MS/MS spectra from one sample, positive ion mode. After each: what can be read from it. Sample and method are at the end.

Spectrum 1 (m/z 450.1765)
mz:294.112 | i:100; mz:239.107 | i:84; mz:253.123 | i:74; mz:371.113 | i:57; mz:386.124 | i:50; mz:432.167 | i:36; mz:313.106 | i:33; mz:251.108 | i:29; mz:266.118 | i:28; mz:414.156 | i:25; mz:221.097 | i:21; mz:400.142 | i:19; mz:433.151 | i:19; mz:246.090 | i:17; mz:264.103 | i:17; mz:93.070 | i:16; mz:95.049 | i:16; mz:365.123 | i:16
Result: Mass differences fit 2 H2O to 414.156. Small ions: 95.049 C6H7O+, 93.070 C7H9+. Candidate ion formulas, none certain: C20H30ClN3NaO5+ 0.14. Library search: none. tR 280 s.

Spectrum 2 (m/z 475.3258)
mz:475.327 | i:100 | annotation:C24H44N4NaO4+ precursor; mz:117.055 | i:27 | annotation:C5H9O3+; mz:103.039 | i:14 | annotation:C4H7O3+; mz:127.075 | i:13 | annotation:C7H11O2+; mz:118.058 | i:9; mz:89.060 | i:8; mz:128.079 | i:7 | annotation:C3H11N3NaO+; mz:133.086 | i:6; mz:440.257 | i:5; mz:157.086 | i:4 | annotation:C8H13O3+; mz:104.042 | i:4; mz:161.081 | i:3; mz:134.089 | i:2; mz:158.090 | i:2 | annotation:C4H13N3NaO2+; mz:90.063 | i:2; mz:113.060 | i:2 | annotation:C6H9O2+; mz:447.347 | i:2; mz:87.044 | i:2 | annotation:C4H7O2+
Result: Tentatively O=C1CCCCC(=O)NCCCCCCNC(=O)CCCCC(=O)NCCCCCCN1 (C24H44N4O4, [M+Na]+). This ion alone may not settle the call. (p = 0.54). tR 281 s.

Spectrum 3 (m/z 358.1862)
mz:323.113 | i:100; mz:305.138 | i:88 | annotation:C17H21O5+; mz:323.149 | i:67 | annotation:C17H23O6+; mz:326.124 | i:60; mz:295.118 | i:59 | annotation:C15H19O6+; mz:277.107 | i:53 | annotation:C15H17O5+; mz:341.124 | i:50; mz:277.143 | i:41 | annotation:C16H21O4+; mz:305.102 | i:40; mz:231.102 | i:31 | annotation:C14H15O3+; mz:263.092 | i:30 | annotation:C14H15O5+; mz:179.071 | i:30 | annotation:C10H11O3+; mz:341.160 | i:29 | annotation:C17H25O7+; mz:259.133 | i:28 | annotation:C16H19O3+; mz:249.112 | i:25 | annotation:C14H17O4+; mz:259.095 | i:25; mz:245.117 | i:24 | annotation:C15H17O3+; mz:235.096 | i:24
Result: C17H28NO7+; most likely C17H24O7 as [M+NH4]+. No structure assigned. (p = 0.89). tR 282 s.

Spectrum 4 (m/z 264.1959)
mz:264.196 | i:100 | annotation:C16H26NO2+ precursor; mz:91.054 | i:45 | annotation:C7H7+; mz:172.133 | i:23 | annotation:C9H18NO2+; mz:232.134 | i:8; mz:246.111 | i:4; mz:246.076 | i:3; mz:129.091 | i:3 | annotation:C7H13O2+; mz:204.138 | i:2 | annotation:C13H18NO+; mz:187.096 | i:2; mz:218.118 | i:2; mz:246.149 | i:2; mz:232.061 | i:2; mz:232.097 | i:2; mz:204.103 | i:2; mz:190.087 | i:1; mz:190.123 | i:1; mz:169.086 | i:1; mz:105.070 | i:1
Result: C16H26NO2+; most likely C16H26NO2 as [M]+. No structure assigned. (p = 0.89). tR 286 s.
Candidates, with the chance of each: 0.21 COC(=O)CCCCC[N+](C)(C)Cc1ccccc1 as [M]+ (in silico); 0.09 methyl 6-[benzyl(ethyl)amino]hexanoate, CCN(CCCCCC(=O)OC)Cc1ccccc1 as [M+H]+; 0.70 none of these

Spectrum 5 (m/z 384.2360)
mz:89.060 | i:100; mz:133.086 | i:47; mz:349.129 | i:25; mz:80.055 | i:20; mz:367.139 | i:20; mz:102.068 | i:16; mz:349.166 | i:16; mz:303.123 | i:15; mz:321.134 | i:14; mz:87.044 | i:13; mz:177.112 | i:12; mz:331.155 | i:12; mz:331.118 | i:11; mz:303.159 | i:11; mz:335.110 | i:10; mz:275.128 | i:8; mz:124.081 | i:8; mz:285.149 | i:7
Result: Small ions: 133.086 C6H13O3+, 89.060 C4H9O2+, 87.044 C4H7O2+. No confident formula. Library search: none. tR 305 s.

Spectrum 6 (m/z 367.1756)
mz:367.176 | i:100 | annotation:C19H27O7+ precursor; mz:349.128 | i:79; mz:349.167 | i:76; mz:303.124 | i:72 | annotation:C17H19O5+; mz:229.123 | i:69 | annotation:C15H17O2+; mz:331.155 | i:65 | annotation:C19H23O5+; mz:257.118 | i:59 | annotation:C16H17O3+; mz:303.159 | i:56 | annotation:C18H23O4+; mz:215.106 | i:54 | annotation:C14H15O2+; mz:285.149 | i:53 | annotation:C18H21O3+; mz:321.134 | i:52 | annotation:C17H21O6+; mz:275.129 | i:52 | annotation:C16H19O4+; mz:243.101 | i:51; mz:243.138 | i:49 | annotation:C16H19O2+; mz:171.117 | i:48 | annotation:C13H15+; mz:173.096 | i:46 | annotation:C12H13O+; mz:331.118 | i:44; mz:201.091 | i:44 | annotation:C13H13O2+
Result: C19H27O7+; most likely C19H26O7 as [M+H]+. No structure assigned. (p = 0.96). tR 311 s.

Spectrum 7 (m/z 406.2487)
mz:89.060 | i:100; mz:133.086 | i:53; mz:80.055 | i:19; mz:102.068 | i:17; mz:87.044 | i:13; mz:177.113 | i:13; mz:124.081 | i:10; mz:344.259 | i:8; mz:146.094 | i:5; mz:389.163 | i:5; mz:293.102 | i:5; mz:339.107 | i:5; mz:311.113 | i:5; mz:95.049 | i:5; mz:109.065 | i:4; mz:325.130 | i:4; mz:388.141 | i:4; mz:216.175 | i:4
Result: Small ions: 133.086 C6H13O3+, 89.060 C4H9O2+, 87.044 C4H7O2+. No confident formula. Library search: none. tR 312 s.

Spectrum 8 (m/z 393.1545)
mz:377.161 | i:100; mz:331.155 | i:92 | annotation:C19H23O5+; mz:359.150 | i:72; mz:313.143 | i:68 | annotation:C19H21O4+; mz:271.133 | i:64 | annotation:C17H19O3+; mz:317.140 | i:58 | annotation:C18H21O5+; mz:299.128 | i:55 | annotation:C18H19O4+; mz:257.117 | i:54 | annotation:C16H17O3+; mz:145.101 | i:53 | annotation:C11H13+; mz:285.149 | i:53 | annotation:C18H21O3+; mz:225.128 | i:52 | annotation:C16H17O+; mz:173.096 | i:51 | annotation:C12H13O+; mz:211.113 | i:51 | annotation:C15H15O+; mz:157.102 | i:50 | annotation:C12H13+; mz:161.096 | i:46 | annotation:C11H13O+; mz:109.065 | i:46 | annotation:C7H9O+; mz:229.122 | i:46 | annotation:C15H17O2+; mz:243.139 | i:46 | annotation:C16H19O2+
Result: C20H25O8+; most likely C20H24O8 as [M+H]+. No structure assigned. (p = 0.82). tR 326 s.

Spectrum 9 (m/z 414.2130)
mz:379.139 | i:100; mz:379.177 | i:81 | annotation:C20H27O7+; mz:361.165 | i:70 | annotation:C20H25O6+; mz:351.144 | i:58 | annotation:C18H23O7+; mz:333.133 | i:58 | annotation:C18H21O6+; mz:397.144 | i:52; mz:333.170 | i:50 | annotation:C19H25O5+; mz:315.159 | i:48 | annotation:C19H23O4+; mz:361.128 | i:47; mz:319.118 | i:39 | annotation:C17H19O6+; mz:343.154 | i:35 | annotation:C20H23O5+; mz:273.112 | i:35; mz:287.128 | i:34 | annotation:C17H19O4+; mz:117.055 | i:34 | annotation:C5H9O3+; mz:315.123 | i:34 | annotation:C18H19O5+; mz:337.128 | i:33 | annotation:C17H21O7+; mz:365.123 | i:32; mz:301.107 | i:32 | annotation:C17H17O5+
Result: C20H32NO8+; most likely C20H28O8 as [M+NH4]+. No structure assigned. (p = 0.96). tR 332 s.

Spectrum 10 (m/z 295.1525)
mz:295.153 | i:100 | annotation:C12H19N6O3+ precursor; mz:277.144 | i:50; mz:231.138 | i:35; mz:217.123 | i:32; mz:189.091 | i:31; mz:259.133 | i:29; mz:203.106 | i:27 | annotation:C11H13N3O+•; mz:145.101 | i:27; mz:161.096 | i:26; mz:119.085 | i:25; mz:189.128 | i:25; mz:157.101 | i:24; mz:107.086 | i:23 | annotation:C8H11+; mz:235.134 | i:23; mz:105.070 | i:23 | annotation:C8H9+; mz:109.065 | i:22 | annotation:C7H9O+; mz:171.117 | i:22; mz:95.049 | i:21 | annotation:C6H7O+
Result: Tentative composition C12H19N6O3+. The call may need more than this one scan. (p = 0.68). tR 354 s.
Candidates for C12H18N6O3 [M+H]+, with the chance of each: 0.52 Puromycin aminonucleoside, CN(C)c1ncnc2c1ncn2C1OC(CO)C(N)C1O; 0.03 CN(C)c1ncnc2c1ncn2C1OC(CO)C(O)C1N; 0.45 none of these

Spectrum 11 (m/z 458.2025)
mz:423.162 | i:100; mz:133.086 | i:89 | annotation:C6H13O3+; mz:89.060 | i:72 | annotation:C4H9O2+; mz:87.044 | i:70 | annotation:C4H7O2+; mz:405.146 | i:65; mz:377.159 | i:64 | annotation:C20H25O7+; mz:345.133 | i:62 | annotation:C19H21O6+; mz:363.143 | i:61 | annotation:C19H23O7+; mz:405.192 | i:51; mz:391.134 | i:49; mz:317.139 | i:49 | annotation:C18H21O5+; mz:409.145 | i:46; mz:129.091 | i:45 | annotation:C7H13O2+; mz:447.347 | i:44; mz:359.149 | i:44 | annotation:C20H23O6+; mz:215.107 | i:37 | annotation:C14H15O2+; mz:331.153 | i:37 | annotation:C19H23O5+; mz:285.112 | i:37
Result: Ion formula C21H32NO10+; adduct and structure open. (p = 1.00). tR 363 s.

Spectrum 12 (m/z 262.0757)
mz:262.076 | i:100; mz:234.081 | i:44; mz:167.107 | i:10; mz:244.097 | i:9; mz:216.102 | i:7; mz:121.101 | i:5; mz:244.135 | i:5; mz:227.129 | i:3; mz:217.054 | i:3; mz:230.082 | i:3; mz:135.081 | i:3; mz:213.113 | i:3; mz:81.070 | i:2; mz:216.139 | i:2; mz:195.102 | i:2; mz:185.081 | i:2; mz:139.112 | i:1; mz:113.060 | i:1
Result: Reads as metal adduct ion. (p = 0.50). tR 370 s.

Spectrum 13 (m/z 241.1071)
mz:163.076 | i:100 | annotation:C10H11O2+; mz:135.081 | i:55 | annotation:C9H11O+; mz:167.070 | i:37 | annotation:C9H11O3+; mz:116.107 | i:30; mz:107.086 | i:28 | annotation:C8H11+; mz:191.070 | i:19 | annotation:C11H11O3+; mz:223.097 | i:15 | annotation:C12H15O4+; mz:98.097 | i:14; mz:139.075 | i:11 | annotation:C8H11O2+; mz:181.086 | i:9 | annotation:C10H13O3+; mz:209.081 | i:6 | annotation:C11H13O4+; mz:121.065 | i:5 | annotation:C8H9O+; mz:123.081 | i:5 | annotation:C8H11O+; mz:147.081 | i:5 | annotation:C10H11O+; mz:81.070 | i:5 | annotation:C6H9+; mz:149.060 | i:5 | annotation:C9H9O2+; mz:99.044 | i:5 | annotation:C5H7O2+; mz:93.070 | i:4 | annotation:C7H9+
Result: C12H17O5+; most likely C12H16O5 as [M+H]+. No structure assigned. (p = 0.89). tR 373 s.

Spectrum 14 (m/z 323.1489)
mz:323.148 | i:100 | annotation:C17H23O6+ precursor; mz:305.138 | i:75 | annotation:C17H21O5+; mz:173.133 | i:68 | annotation:C13H17+; mz:305.174 | i:58; mz:245.117 | i:52 | annotation:C15H17O3+; mz:259.133 | i:51 | annotation:C16H19O3+; mz:217.123 | i:51 | annotation:C14H17O2+; mz:159.117 | i:47 | annotation:C12H15+; mz:277.143 | i:45 | annotation:C16H21O4+; mz:231.138 | i:43 | annotation:C15H19O2+; mz:157.101 | i:42 | annotation:C12H13+; mz:287.164 | i:42; mz:201.128 | i:42 | annotation:C14H17O+; mz:119.086 | i:39 | annotation:C9H11+; mz:145.101 | i:37 | annotation:C11H13+; mz:203.106 | i:37 | annotation:C13H15O2+; mz:199.112 | i:35 | annotation:C14H15O+; mz:263.128 | i:35 | annotation:C15H19O4+
Result: C17H23O6+; most likely C17H22O6 as [M+H]+. No structure assigned. (p = 0.85). tR 376 s.

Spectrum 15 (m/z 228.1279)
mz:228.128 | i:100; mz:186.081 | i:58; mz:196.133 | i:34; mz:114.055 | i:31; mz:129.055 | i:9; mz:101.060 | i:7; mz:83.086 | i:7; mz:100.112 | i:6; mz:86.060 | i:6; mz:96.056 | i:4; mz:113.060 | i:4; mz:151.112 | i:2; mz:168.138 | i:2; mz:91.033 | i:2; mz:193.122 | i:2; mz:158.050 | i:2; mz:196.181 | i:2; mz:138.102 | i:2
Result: Likely Ametryn, CCNc1nc(NC(C)C)nc(SC)n1 (C9H17N5S, [M+H]+). tR 380 s.

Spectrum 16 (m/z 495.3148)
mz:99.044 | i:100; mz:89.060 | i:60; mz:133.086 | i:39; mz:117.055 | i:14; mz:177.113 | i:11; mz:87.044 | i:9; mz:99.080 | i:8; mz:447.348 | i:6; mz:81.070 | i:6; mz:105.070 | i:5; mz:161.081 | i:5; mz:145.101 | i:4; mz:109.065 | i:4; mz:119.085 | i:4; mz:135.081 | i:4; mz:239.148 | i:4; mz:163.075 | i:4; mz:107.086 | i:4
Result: Small ions: 133.086 C6H13O3+, 117.055 C5H9O3+, 99.080 C6H11O+, 99.044 C5H7O2+, 89.060 C4H9O2+, 87.044 C4H7O2+, 81.070 C6H9+. Candidate ion formulas, none certain: C24H47O10+ 0.10. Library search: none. tR 386 s.

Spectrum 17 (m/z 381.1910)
mz:345.170 | i:100 | annotation:C20H25O5+; mz:363.182 | i:89; mz:381.191 | i:88 | annotation:C20H29O7+ precursor; mz:317.175 | i:86 | annotation:C19H25O4+; mz:173.096 | i:72 | annotation:C12H13O+; mz:285.148 | i:68 | annotation:C18H21O3+; mz:299.164 | i:61 | annotation:C19H23O3+; mz:215.107 | i:61 | annotation:C14H15O2+; mz:271.168 | i:60; mz:229.122 | i:60 | annotation:C15H17O2+; mz:303.159 | i:59 | annotation:C18H23O4+; mz:243.140 | i:58; mz:133.101 | i:57 | annotation:C10H13+; mz:107.086 | i:57 | annotation:C8H11+; mz:303.122 | i:57 | annotation:C17H19O5+; mz:271.136 | i:56; mz:346.175 | i:54; mz:363.138 | i:53
Result: Tentative composition C20H29O7+. (p = 0.78). tR 391 s.

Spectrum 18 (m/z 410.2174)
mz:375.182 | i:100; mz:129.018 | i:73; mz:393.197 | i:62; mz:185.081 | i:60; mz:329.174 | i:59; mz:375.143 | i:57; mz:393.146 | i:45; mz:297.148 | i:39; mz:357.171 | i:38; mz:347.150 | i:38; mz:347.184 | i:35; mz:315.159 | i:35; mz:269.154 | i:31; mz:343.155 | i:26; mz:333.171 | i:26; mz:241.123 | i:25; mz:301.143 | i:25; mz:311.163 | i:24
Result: No confident formula. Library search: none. tR 404 s.

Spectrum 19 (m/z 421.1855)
mz:421.187 | i:100 | annotation:C22H29O8+ precursor; mz:99.044 | i:32 | annotation:C5H7O2+; mz:117.055 | i:22 | annotation:C5H9O3+; mz:403.170 | i:22; mz:145.102 | i:20 | annotation:C11H13+; mz:343.155 | i:19 | annotation:C20H23O5+; mz:157.102 | i:18 | annotation:C12H13+; mz:385.160 | i:16; mz:109.065 | i:16 | annotation:C7H9O+; mz:283.133 | i:16 | annotation:C18H19O3+; mz:81.070 | i:15 | annotation:C6H9+; mz:173.096 | i:15 | annotation:C12H13O+; mz:171.117 | i:15 | annotation:C13H15+; mz:297.148 | i:15 | annotation:C19H21O3+; mz:107.086 | i:14 | annotation:C8H11+; mz:95.049 | i:14 | annotation:C6H7O+; mz:119.086 | i:14 | annotation:C9H11+; mz:123.080 | i:14 | annotation:C8H11O+
Result: Tentative composition C22H29O8+. (p = 0.89). tR 407 s.

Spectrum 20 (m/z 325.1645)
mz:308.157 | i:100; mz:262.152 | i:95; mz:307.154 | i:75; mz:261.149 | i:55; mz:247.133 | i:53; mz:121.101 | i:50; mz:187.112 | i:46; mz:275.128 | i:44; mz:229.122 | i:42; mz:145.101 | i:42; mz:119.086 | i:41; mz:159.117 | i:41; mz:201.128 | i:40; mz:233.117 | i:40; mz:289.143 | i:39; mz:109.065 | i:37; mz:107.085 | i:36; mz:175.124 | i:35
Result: Mass differences fit H2O to 307.154, 2 H2O to 289.143, CH2O2 + H2O to 261.149, C6H12O6 to 145.101. Small ions: 159.117 C12H15+, 145.101 C11H13+, 121.101 C9H13+, 119.086 C9H11+, 109.065 C7H9O+, 107.085 C8H11+. No confident formula. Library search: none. tR 410 s.

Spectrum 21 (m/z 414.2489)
mz:379.175 | i:100; mz:183.102 | i:65 | annotation:C10H15O3+; mz:319.154 | i:65 | annotation:C18H23O5+; mz:333.170 | i:62 | annotation:C19H25O5+; mz:301.144 | i:60 | annotation:C18H21O4+; mz:361.164 | i:53; mz:165.091 | i:51 | annotation:C10H13O2+; mz:347.149 | i:51; mz:365.159 | i:43; mz:351.181 | i:40 | annotation:C19H27O6+; mz:315.159 | i:38 | annotation:C19H23O4+; mz:95.049 | i:37 | annotation:C6H7O+; mz:109.065 | i:35 | annotation:C7H9O+; mz:125.060 | i:34 | annotation:C7H9O2+; mz:83.049 | i:34 | annotation:C5H7O+; mz:397.188 | i:34; mz:273.148 | i:33; mz:95.086 | i:33 | annotation:C7H11+
Result: C21H36NO7+; most likely C21H32O7 as [M+NH4]+. No structure assigned. (p = 0.93). tR 417 s.

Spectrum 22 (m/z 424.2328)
mz:389.158 | i:100; mz:96.081 | i:88; mz:389.197 | i:78 | annotation:C22H29O6+; mz:407.163 | i:76; mz:371.186 | i:61 | annotation:C22H27O5+; mz:361.165 | i:59 | annotation:C20H25O6+; mz:95.049 | i:54 | annotation:C6H7O+; mz:119.086 | i:53 | annotation:C9H11+; mz:343.157 | i:53; mz:375.143 | i:52; mz:343.189 | i:49; mz:407.209 | i:47; mz:79.054 | i:47 | annotation:C6H7+; mz:329.138 | i:45 | annotation:C19H21O5+; mz:135.080 | i:43 | annotation:C9H11O+; mz:83.086 | i:41 | annotation:C6H11+; mz:135.044 | i:40 | annotation:C8H7O2+; mz:93.070 | i:39 | annotation:C7H9+
Result: Ion formula C22H34NO7+; adduct and structure open. (p = 0.91). tR 420 s.

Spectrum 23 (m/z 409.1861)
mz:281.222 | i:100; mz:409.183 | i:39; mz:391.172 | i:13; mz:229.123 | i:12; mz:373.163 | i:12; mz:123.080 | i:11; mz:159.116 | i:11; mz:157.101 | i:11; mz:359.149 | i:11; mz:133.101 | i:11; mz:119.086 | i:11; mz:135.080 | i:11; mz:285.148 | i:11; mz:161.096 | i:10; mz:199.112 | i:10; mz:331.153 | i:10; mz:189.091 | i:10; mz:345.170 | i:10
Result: Tentative composition C21H29O8+. tR 427 s.

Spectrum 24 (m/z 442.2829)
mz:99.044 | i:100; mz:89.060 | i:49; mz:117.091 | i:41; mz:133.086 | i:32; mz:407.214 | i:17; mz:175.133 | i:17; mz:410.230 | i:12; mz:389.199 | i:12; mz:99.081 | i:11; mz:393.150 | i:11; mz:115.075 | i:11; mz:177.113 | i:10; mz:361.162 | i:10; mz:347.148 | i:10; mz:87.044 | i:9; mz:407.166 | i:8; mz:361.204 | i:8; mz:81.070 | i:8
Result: Small ions: 133.086 C6H13O3+, 117.091 C6H13O2+, 115.075 C6H11O2+, 99.081 C6H11O+, 99.044 C5H7O2+, 89.060 C4H9O2+, 87.044 C4H7O2+, 81.070 C6H9+. No confident formula. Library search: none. tR 430 s.

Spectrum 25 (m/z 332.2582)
mz:332.258 | i:100 | annotation:C21H34NO2+ precursor; mz:107.085 | i:11 | annotation:C8H11+; mz:109.101 | i:7 | annotation:C8H13+; mz:265.144 | i:7; mz:142.086 | i:7 | annotation:C7H12NO2+; mz:95.086 | i:6 | annotation:C7H11+; mz:219.138 | i:5 | annotation:C14H19O2+; mz:119.086 | i:5 | annotation:C9H11+; mz:291.158 | i:5; mz:121.101 | i:5 | annotation:C9H13+; mz:81.070 | i:5 | annotation:C6H9+; mz:314.180 | i:5; mz:93.070 | i:5 | annotation:C7H9+; mz:105.070 | i:5 | annotation:C8H9+; mz:283.118 | i:4; mz:128.071 | i:4 | annotation:C6H10NO2+; mz:91.054 | i:4 | annotation:C7H7+; mz:187.112 | i:4 | annotation:C13H15O+
Result: Tentative composition C21H34NO2+. (p = 0.72). tR 442 s.

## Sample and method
Study organism: Coral reef
Sample metadata: setting: coral reef, Mo'orea (mesocosm incubation); material: seawater exudate (dissolved organic matter)
Data set: IIN - Coral Reef Metabolites Moorea
